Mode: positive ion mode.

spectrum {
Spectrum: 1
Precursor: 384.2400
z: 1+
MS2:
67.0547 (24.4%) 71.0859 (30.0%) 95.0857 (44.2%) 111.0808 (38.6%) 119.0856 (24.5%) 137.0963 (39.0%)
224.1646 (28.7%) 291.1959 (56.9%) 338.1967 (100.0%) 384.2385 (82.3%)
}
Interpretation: Best ion formula, uncertain: C20H34NO6+. Estimated probability 0.72. It comes off at 289 s.
Peak assignments: 384.2385: precursor; 338.1967: C18H28NO5+ (loss of C2H6O); 291.1959: C18H27O3+ (loss of C2H7NO3); 224.1646: C13H22NO2+; 137.0963: C9H13O+; 119.0856: C9H11+; 111.0808: C7H11O+; 95.0857: C7H11+; 71.0859: C5H11+; 67.0547: C5H7+

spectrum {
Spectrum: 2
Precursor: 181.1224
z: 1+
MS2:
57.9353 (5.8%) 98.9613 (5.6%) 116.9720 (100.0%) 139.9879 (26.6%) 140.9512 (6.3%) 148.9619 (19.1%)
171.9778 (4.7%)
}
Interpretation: Composition C11H17O2+; not identified further. Another ion of the same compound would help confirm this. Much of the strong signal is not assigned to this ion. It comes off at 296 s.

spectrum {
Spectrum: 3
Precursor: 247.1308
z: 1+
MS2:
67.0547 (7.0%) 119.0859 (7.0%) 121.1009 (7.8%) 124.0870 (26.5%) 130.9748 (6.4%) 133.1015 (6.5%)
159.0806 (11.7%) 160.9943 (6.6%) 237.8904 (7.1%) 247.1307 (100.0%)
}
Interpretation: Best ion formula, uncertain: C13H20NaO3+. Another ion of the same compound would help confirm this. It comes off at 308 s.

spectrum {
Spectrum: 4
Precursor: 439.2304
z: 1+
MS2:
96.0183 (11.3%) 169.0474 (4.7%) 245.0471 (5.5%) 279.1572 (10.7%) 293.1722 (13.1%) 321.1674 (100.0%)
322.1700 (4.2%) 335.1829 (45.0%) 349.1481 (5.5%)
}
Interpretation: Best ion formula, uncertain: C21H36NaO8+. Estimated probability 0.63. It comes off at 312 s.
Peak assignments: 335.1829: C17H28NaO5+; 321.1674: C16H26NaO5+; 293.1722: C15H26NaO4+; 279.1572: C14H24NaO4+; 169.0474: C6H10NaO4+

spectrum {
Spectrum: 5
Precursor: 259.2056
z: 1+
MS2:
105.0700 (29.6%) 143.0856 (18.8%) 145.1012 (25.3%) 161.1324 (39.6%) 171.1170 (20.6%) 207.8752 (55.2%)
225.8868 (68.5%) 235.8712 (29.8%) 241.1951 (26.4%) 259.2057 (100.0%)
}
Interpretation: Composition C18H27O+; not identified further. Estimated probability 1.00. It comes off at 312 s.
Peak assignments: 259.2057: precursor; 241.1951: C18H25+ (loss of H2O); 171.1170: C13H15+ (loss of C5H12O); 161.1324: C12H17+ (loss of C6H10O); 145.1012: C11H13+; 143.0856: C11H11+; 105.0700: C8H9+

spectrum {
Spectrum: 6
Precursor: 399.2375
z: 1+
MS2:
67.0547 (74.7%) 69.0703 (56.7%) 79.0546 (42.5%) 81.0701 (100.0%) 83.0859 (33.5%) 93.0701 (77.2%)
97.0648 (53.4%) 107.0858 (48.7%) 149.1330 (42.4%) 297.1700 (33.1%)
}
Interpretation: Best ion formula, uncertain: C21H35O7+. Estimated probability 0.60. It comes off at 313 s.
Peak assignments: 297.1700: C16H25O5+; 149.1330: C11H17+; 107.0858: C8H11+; 97.0648: C6H9O+; 93.0701: C7H9+; 83.0859: C6H11+; 81.0701: C6H9+; 79.0546: C6H7+; 69.0703: C5H9+; 67.0547: C5H7+

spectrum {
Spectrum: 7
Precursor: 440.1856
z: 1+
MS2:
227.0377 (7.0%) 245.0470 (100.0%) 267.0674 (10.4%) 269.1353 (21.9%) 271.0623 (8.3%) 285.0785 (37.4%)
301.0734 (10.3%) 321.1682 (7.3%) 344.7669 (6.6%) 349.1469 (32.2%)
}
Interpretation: Formula candidates: C20H30N3O6S+ 0.40. It comes off at 315 s.

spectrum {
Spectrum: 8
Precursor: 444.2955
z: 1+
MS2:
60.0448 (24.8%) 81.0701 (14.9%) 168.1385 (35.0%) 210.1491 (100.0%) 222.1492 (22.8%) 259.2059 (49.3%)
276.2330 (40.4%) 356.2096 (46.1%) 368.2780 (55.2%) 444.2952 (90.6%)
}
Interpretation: By mass alone: 168.1385 C10H18NO+, 81.0701 C6H9+, 60.0448 C2H6NO+. It comes off at 316 s.

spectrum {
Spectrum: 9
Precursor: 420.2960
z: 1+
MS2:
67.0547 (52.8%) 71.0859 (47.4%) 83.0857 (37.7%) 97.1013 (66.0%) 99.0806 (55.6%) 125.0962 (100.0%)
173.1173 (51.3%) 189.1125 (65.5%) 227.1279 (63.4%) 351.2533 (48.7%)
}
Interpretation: Ion C21H42NO7+, likely [M+NH4]+ of C21H38O7; structure open. Estimated probability 0.87. It comes off at 316 s.
Peak assignments: 227.1279: C12H19O4+; 189.1125: C9H17O4+; 173.1173: C9H17O3+; 125.0962: C8H13O+; 99.0806: C6H11O+; 97.1013: C7H13+; 83.0857: C6H11+; 71.0859: C5H11+; 67.0547: C5H7+

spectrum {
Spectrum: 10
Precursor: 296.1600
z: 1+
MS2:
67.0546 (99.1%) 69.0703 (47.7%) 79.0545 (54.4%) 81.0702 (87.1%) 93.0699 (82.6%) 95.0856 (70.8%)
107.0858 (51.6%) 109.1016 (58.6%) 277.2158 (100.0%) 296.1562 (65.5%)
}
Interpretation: By mass alone: 109.1016 C8H13+, 107.0858 C8H11+, 95.0856 C7H11+, 93.0699 C7H9+, 81.0702 C6H9+, 79.0545 C6H7+, 69.0703 C5H9+, 67.0546 C5H7+. It comes off at 327 s.

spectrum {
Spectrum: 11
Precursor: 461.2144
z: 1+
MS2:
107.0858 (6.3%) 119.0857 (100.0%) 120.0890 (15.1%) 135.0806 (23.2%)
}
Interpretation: By mass alone: 135.0806 C9H11O+, 119.0857 C9H11+, 107.0858 C8H11+. It comes off at 332 s.

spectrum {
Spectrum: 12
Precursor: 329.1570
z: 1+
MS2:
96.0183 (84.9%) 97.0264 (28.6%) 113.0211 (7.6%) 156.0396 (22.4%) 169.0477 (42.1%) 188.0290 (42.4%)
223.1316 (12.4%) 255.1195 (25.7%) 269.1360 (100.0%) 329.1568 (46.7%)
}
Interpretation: Losses from the precursor: C2H4O2 to 269.1360. Formula candidates: C14H26NaO7+ 0.20. It comes off at 332 s.

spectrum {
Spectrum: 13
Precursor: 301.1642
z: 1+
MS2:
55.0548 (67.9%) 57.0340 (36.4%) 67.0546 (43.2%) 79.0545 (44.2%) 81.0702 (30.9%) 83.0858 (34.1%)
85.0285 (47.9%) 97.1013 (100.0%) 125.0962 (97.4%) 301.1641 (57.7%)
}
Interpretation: Ion C15H25O6+, likely [M+H]+ of C15H24O6; structure open. Estimated probability 0.80. It comes off at 333 s.
Structure candidates for C15H24O6 [M+H]+, most likely first: bis(oxiran-2-ylmethyl) nonanedioate, O=C(CCCCCCCC(=O)OCC1CO1)OCC1CO1, p=51%; not listed, p=49%
Peak assignments: 301.1641: precursor; 125.0962: C8H13O+; 97.1013: C7H13+; 85.0285: C4H5O2+; 83.0858: C6H11+; 81.0702: C6H9+; 79.0545: C6H7+; 67.0546: C5H7+; 57.0340: C3H5O+; 55.0548: C4H7+

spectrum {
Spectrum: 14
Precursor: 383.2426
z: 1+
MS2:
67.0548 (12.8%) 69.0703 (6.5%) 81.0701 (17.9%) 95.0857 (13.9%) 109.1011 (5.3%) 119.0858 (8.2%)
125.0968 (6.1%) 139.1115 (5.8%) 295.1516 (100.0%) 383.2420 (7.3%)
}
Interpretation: Best ion formula, uncertain: C21H35O6+. Another ion of the same compound would help confirm this. It comes off at 334 s.

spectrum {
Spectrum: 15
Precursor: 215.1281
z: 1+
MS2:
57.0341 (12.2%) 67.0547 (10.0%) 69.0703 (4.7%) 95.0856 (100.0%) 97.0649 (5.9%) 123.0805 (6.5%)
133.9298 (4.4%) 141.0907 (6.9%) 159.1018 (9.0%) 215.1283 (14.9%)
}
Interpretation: Ion C11H19O4+, likely [M+H]+ of C11H18O4; structure open. Estimated probability 0.88. It comes off at 336 s.
Peak assignments: 215.1283: precursor; 159.1018: C8H15O3+ (loss of C3H4O); 141.0907: C8H13O2+ (loss of C3H6O2); 123.0805: C8H11O+ (loss of C3H8O3); 97.0649: C6H9O+; 95.0856: C7H11+; 69.0703: C5H9+; 67.0547: C5H7+; 57.0341: C3H5O+

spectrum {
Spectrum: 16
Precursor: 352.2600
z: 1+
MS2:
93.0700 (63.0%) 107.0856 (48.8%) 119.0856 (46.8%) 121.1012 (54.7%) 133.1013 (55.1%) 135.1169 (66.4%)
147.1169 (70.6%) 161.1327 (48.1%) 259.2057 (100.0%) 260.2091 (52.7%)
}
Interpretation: Formula candidates: C19H34N3O3+ 0.81. Top candidate: [M+H]+ of C19H33N3O3. Under C19H34N3O3+: main product ions: 259.2057 C18H27O+, 161.1327 C12H17+, 147.1169 C11H15+, 135.1169 C10H15+, 133.1013 C10H13+, 121.1012 C9H13+, 119.0856 C9H11+, 107.0856 C8H11+, 93.0700 C7H9+. It comes off at 340 s.

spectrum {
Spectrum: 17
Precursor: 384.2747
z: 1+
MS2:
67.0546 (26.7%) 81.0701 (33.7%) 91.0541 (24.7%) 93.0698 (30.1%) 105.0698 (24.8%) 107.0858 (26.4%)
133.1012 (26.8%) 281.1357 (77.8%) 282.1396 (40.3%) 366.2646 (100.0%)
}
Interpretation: Best ion formula, uncertain: C21H38NO5+. Estimated probability 0.85. It comes off at 341 s.
Peak assignments: 366.2646: C21H36NO4+ (loss of H2O); 133.1012: C10H13+; 107.0858: C8H11+; 105.0698: C8H9+; 93.0698: C7H9+; 91.0541: C7H7+; 81.0701: C6H9+; 67.0546: C5H7+

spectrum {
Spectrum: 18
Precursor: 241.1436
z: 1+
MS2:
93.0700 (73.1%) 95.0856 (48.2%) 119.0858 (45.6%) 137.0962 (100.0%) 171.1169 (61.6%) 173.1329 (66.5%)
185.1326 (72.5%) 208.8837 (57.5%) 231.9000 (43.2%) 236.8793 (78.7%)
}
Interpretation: Ion C13H21O4+, likely [M+H]+ of C13H20O4; structure open. Estimated probability 0.85. It comes off at 346 s.
Peak assignments: 137.0962: C9H13O+; 119.0858: C9H11+; 95.0856: C7H11+; 93.0700: C7H9+

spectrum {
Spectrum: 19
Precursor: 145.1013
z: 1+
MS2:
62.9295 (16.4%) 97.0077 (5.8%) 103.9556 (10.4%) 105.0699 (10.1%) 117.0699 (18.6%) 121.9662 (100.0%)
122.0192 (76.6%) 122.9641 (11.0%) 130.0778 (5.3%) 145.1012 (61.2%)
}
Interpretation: Best ion formula, uncertain: C11H13+. Possibly formed in the source. Much of the strong signal is not assigned to this ion. It comes off at 351 s.

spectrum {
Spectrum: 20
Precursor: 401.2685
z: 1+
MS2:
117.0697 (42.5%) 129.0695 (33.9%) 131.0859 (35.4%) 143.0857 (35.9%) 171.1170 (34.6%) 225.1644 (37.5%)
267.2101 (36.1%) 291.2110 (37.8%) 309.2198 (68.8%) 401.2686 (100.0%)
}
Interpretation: Composition C25H37O4+; not identified further. Estimated probability 1.00. It comes off at 354 s.
Peak assignments: 401.2686: precursor; 291.2110: C22H27+; 267.2101: C20H27+; 225.1644: C17H21+; 171.1170: C13H15+; 143.0857: C11H11+; 131.0859: C10H11+; 129.0695: C10H9+; 117.0697: C9H9+

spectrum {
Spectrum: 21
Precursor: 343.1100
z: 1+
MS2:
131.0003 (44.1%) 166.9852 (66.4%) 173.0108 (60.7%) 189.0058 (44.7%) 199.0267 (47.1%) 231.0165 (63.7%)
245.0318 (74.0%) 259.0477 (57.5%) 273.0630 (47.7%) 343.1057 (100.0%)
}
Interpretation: Reads as calcium adduct ion (CaC17H21NO4+). Estimated probability 0.88. It comes off at 359 s.

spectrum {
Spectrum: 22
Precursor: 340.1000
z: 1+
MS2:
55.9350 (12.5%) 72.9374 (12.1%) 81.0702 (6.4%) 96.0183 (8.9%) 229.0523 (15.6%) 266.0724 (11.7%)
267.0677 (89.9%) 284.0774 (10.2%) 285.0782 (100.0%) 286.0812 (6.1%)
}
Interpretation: By mass alone: 81.0702 C6H9+. It comes off at 360 s.

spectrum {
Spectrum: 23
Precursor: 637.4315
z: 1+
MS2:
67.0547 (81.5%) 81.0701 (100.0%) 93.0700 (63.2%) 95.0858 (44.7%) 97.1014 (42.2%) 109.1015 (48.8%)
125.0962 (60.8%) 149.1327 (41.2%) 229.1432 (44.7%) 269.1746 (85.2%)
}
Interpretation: Best ion formula, uncertain: C36H61O9+. Another ion of the same compound would help confirm this. Estimated probability 0.88. It comes off at 361 s.
Peak assignments: 269.1746: C15H25O4+; 229.1432: C12H21O4+; 149.1327: C11H17+; 125.0962: C8H13O+; 109.1015: C8H13+; 97.1014: C7H13+; 95.0858: C7H11+; 93.0700: C7H9+; 81.0701: C6H9+; 67.0547: C5H7+

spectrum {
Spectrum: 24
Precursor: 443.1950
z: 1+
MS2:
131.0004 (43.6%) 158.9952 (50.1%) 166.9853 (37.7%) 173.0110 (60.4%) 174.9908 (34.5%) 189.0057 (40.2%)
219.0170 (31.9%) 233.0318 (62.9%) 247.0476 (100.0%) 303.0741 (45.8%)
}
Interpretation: Unassigned. It comes off at 362 s.

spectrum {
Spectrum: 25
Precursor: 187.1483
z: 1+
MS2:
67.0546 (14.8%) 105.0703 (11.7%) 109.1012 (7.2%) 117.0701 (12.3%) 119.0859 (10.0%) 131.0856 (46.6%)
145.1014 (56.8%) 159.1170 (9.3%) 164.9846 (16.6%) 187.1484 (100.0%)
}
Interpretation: Composition C14H19+; not identified further. A better scan would help confirm this. Estimated probability 0.97. It comes off at 362 s.
Peak assignments: 187.1484: precursor; 159.1170: C12H15+ (loss of C2H4); 145.1014: C11H13+ (loss of C3H6); 131.0856: C10H11+ (loss of C4H8); 119.0859: C9H11+ (loss of C5H8); 117.0701: C9H9+ (loss of C5H10); 109.1012: C8H13+ (loss of C6H6); 105.0703: C8H9+ (loss of C6H10); 67.0546: C5H7+

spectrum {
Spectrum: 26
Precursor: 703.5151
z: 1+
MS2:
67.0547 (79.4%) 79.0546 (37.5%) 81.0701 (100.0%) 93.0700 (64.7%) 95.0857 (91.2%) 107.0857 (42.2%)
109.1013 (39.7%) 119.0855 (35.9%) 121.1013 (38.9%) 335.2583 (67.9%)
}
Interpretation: Formula candidates: C42H71O8+ 0.88. Top candidate: [M+H]+ of C42H70O8. Under C42H71O8+: fragments: 335.2583 C21H35O3+, 121.1013 C9H13+, 119.0855 C9H11+, 109.1013 C8H13+, 107.0857 C8H11+, 95.0857 C7H11+, 93.0700 C7H9+, 81.0701 C6H9+, 79.0546 C6H7+, 67.0547 C5H7+. It comes off at 363 s.

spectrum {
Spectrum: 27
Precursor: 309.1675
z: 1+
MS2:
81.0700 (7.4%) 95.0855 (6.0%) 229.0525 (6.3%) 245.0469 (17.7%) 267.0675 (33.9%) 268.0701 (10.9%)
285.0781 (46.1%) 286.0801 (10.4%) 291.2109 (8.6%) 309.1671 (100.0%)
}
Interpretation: By mass alone: 95.0855 C7H11+, 81.0700 C6H9+. It comes off at 364 s.

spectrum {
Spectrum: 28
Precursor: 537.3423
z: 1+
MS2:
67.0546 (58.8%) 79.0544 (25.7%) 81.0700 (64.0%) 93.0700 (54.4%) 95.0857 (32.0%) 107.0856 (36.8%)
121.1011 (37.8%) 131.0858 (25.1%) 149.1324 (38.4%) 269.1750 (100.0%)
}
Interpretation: Best ion formula, uncertain: C30H49O8+. Estimated probability 0.86. It comes off at 364 s.
Peak assignments: 269.1750: C15H25O4+; 149.1324: C11H17+; 131.0858: C10H11+; 121.1011: C9H13+; 107.0856: C8H11+; 95.0857: C7H11+; 93.0700: C7H9+; 81.0700: C6H9+; 79.0544: C6H7+; 67.0546: C5H7+

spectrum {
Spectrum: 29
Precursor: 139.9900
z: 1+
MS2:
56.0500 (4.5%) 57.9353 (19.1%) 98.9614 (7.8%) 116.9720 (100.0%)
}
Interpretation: Reads as inorganic or metal-containing ion. Estimated probability 0.80. It comes off at 365 s.

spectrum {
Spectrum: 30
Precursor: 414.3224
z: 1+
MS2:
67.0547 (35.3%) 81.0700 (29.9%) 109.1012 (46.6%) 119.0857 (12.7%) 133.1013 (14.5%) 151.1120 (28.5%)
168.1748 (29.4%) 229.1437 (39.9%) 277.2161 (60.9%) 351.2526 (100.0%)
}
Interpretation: Best ion formula, uncertain: C23H44NO5+. A better scan would help confirm this. Estimated probability 0.82. It comes off at 366 s.
Peak assignments: 351.2526: C21H35O4+ (loss of C2H9NO); 229.1437: C12H21O4+; 168.1748: C11H22N+; 151.1120: C10H15O+; 133.1013: C10H13+; 119.0857: C9H11+; 109.1012: C8H13+; 81.0700: C6H9+; 67.0547: C5H7+

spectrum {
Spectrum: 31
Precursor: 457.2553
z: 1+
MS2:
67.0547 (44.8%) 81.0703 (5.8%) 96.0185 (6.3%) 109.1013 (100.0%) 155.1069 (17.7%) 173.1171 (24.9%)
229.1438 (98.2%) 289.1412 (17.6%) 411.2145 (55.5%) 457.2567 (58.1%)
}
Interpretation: Losses from the precursor: C2H6O to 411.2145. By mass alone: 173.1171 C9H17O3+, 155.1069 C9H15O2+, 109.1013 C8H13+, 81.0703 C6H9+, 67.0547 C5H7+. Formula candidates: C20H42O9P+ 0.25; C25H38NaO6+ 0.11. It comes off at 368 s.

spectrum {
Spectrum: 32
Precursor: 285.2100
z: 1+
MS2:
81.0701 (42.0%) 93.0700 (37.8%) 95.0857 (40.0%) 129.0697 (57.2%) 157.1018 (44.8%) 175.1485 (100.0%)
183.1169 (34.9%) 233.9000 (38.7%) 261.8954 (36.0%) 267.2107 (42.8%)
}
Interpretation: By mass alone: 95.0857 C7H11+, 93.0700 C7H9+, 81.0701 C6H9+. It comes off at 369 s.

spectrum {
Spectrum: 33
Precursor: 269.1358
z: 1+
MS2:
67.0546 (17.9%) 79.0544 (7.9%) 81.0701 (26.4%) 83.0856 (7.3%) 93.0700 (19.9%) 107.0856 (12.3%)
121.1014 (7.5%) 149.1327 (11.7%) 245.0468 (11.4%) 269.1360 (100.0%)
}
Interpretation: By mass alone: 107.0856 C8H11+, 93.0700 C7H9+, 83.0856 C6H11+, 81.0701 C6H9+, 79.0544 C6H7+, 67.0546 C5H7+. Formula candidates: C18H21S+ 0.34; C12H22NaO5+ 0.09. It comes off at 372 s.

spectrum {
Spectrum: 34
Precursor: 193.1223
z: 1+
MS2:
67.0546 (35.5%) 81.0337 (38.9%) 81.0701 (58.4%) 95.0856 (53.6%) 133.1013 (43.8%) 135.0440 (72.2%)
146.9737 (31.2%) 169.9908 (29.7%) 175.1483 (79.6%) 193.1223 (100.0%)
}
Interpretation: Composition C12H17O2+; not identified further. Estimated probability 1.00. It comes off at 372 s.
Peak assignments: 193.1223: precursor; 135.0440: C8H7O2+ (loss of C4H10); 133.1013: C10H13+ (loss of C2H4O2); 95.0856: C7H11+ (loss of C5H6O2); 81.0701: C6H9+; 81.0337: C5H5O+; 67.0546: C5H7+

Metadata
Sample origin: Mus musculus
MS platform: Q Exactive
Study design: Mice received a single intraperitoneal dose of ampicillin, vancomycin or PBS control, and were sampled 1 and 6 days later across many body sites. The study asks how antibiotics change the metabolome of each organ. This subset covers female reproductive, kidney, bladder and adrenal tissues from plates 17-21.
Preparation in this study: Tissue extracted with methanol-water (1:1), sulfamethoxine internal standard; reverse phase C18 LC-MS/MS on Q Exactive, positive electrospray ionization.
Run details: material: uterus; sex: female; extract: methanol-water (1:1); method: C18 reverse phase, positive ESI, Q Exactive
Dataset: ABX 3D Mouse Plates 17-21
Keywords: Antibiotics, mouse models
